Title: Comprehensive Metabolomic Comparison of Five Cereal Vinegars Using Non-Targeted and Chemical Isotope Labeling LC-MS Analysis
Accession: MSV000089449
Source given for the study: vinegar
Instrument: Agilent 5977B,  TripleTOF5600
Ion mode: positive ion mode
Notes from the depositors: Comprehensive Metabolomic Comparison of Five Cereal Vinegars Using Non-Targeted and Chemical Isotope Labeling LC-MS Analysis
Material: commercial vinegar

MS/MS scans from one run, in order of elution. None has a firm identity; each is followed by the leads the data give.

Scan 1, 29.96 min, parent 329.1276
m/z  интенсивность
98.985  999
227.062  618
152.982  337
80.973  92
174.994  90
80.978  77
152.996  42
Formula candidates: C12H27O6P2+ 0.21. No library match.

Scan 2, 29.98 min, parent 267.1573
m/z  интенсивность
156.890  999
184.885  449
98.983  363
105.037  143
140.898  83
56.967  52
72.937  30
Ion formula probably C13H24NaO4+. Another ion of the same compound would help confirm this. Some main peaks are unassigned, so the spectrum may be mixed.

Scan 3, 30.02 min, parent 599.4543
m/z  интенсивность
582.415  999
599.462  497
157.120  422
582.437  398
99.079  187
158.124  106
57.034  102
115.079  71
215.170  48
The ion is C30H64NO10+. The selected precursor is its M+1 isotope peak.

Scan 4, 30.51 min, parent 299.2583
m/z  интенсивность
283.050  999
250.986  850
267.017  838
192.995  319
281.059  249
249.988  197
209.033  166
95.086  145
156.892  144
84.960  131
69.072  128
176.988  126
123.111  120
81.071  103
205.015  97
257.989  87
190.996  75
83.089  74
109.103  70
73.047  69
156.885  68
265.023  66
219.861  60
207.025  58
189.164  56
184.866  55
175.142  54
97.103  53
Likely formula C18H34O3 ([M+H]+, ion C18H35O3+). Some main peaks are unassigned, so the spectrum may be mixed.

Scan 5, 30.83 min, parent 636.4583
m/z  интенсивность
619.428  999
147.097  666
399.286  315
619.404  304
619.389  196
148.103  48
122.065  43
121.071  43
Ion formula probably C33H64NO10+. The selected precursor is its M+2 isotope peak.

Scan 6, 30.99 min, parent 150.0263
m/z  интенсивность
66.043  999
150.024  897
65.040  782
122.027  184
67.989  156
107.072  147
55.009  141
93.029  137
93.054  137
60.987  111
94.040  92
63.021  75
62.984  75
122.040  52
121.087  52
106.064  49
No formula scored well. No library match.

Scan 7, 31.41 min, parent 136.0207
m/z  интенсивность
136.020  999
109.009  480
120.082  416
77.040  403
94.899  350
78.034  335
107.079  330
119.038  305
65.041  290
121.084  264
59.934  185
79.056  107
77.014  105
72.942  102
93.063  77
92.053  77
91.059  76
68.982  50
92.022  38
Likely formula C7H5NS ([M+H]+, ion C7H6NS+).

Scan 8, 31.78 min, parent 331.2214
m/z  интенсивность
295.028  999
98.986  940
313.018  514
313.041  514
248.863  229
Ion formula probably C19H32NaO3+. Another ion of the same compound would help confirm this.

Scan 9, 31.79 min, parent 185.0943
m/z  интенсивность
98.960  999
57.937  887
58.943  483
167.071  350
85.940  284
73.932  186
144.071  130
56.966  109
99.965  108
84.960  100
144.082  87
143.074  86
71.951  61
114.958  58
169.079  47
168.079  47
Reads as inorganic or metal-containing ion.

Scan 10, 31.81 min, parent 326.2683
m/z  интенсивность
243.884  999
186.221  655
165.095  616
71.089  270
Ion formula probably C19H36NO3+.

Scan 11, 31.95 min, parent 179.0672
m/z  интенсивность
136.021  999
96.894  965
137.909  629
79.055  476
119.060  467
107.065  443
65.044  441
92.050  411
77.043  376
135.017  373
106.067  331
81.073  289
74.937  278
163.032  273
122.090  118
Low-mass fragments fit 119.060 C7H7N2+, 79.055 C6H7+. No formula scored well. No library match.

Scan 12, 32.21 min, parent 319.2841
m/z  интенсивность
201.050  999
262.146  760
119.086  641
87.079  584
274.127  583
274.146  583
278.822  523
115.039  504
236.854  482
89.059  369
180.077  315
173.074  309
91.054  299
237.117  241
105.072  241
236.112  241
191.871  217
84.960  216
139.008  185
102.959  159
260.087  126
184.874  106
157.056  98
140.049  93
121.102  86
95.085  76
Low-mass fragments fit 119.086 C9H11+, 115.039 C5H7O3+, 95.085 C7H11+, 89.059 C4H9O2+. Often a marker: 89.059 (polyethylene glycol unit); isomers are possible. No formula scored well. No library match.

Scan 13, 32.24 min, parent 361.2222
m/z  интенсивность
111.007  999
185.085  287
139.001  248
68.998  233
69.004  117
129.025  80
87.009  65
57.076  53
Tentatively Tributyl citrate, CCCCOC(=O)CC(O)(CC(=O)OCCCC)C(=O)OCCCC (C18H32O7, [M+H]+). Likely class: Carboxylic acids and derivatives.
Chance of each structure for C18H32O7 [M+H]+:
- Tributyl citrate, CCCCOC(=O)CC(O)(CC(=O)OCCCC)C(=O)OCCCC (61%)
- tris(2-methylpropyl) 2-hydroxypropane-1,2,3-tricarboxylate, CC(C)COC(=O)CC(O)(CC(=O)OCC(C)C)C(=O)OCC(C)C (14%)
- tributan-2-yl 2-hydroxypropane-1,2,3-tricarboxylate, CCC(C)OC(=O)CC(O)(CC(=O)OC(C)CC)C(=O)OC(C)CC (3%)
- none of these (22%)
Annotated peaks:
- 111.007 = C5H3O3+
- 68.998 = C3HO2+

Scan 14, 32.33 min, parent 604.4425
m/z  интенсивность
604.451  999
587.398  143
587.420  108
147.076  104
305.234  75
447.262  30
Neutral losses: NH3 to 587.420. Low-mass fragments fit 147.076 C5H11N2O3+. No formula scored well. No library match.

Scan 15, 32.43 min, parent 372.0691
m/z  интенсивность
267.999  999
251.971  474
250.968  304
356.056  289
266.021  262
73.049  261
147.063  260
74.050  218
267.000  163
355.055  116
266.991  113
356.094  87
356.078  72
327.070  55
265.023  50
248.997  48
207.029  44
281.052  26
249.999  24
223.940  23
Formula candidates: C15H14F3N3O3P+ 0.10. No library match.

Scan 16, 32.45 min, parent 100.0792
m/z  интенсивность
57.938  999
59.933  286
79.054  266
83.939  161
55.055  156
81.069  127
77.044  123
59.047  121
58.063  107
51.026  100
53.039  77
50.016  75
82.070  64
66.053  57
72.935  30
No formula scored well. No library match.

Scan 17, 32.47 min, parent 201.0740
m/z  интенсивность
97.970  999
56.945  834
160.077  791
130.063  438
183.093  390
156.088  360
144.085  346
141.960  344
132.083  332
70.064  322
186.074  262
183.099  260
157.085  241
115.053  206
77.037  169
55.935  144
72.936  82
Neutral losses: CO2 to 157.085. Low-mass fragments fit 70.064 C4H8N+. Often a marker: 70.064 (proline immonium); isomers are possible. No formula scored well. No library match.

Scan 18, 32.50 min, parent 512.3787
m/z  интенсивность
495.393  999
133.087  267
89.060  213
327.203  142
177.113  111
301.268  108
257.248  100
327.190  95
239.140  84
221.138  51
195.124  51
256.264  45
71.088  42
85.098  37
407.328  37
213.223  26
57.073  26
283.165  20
Low-mass fragments fit 133.087 C6H13O3+, 89.060 C4H9O2+. Often a marker: 133.087 (polyethylene glycol unit), 89.060 (polyethylene glycol unit); isomers are possible. No formula scored well. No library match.

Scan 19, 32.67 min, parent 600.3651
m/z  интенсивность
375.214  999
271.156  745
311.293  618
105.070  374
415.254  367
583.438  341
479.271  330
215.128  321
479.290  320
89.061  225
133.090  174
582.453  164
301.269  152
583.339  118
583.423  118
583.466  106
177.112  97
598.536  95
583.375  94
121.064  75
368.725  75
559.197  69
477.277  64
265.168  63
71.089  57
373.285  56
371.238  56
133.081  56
Neutral losses: NH3 to 583.339. Low-mass fragments fit 105.070 C8H9+. No formula scored well. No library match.
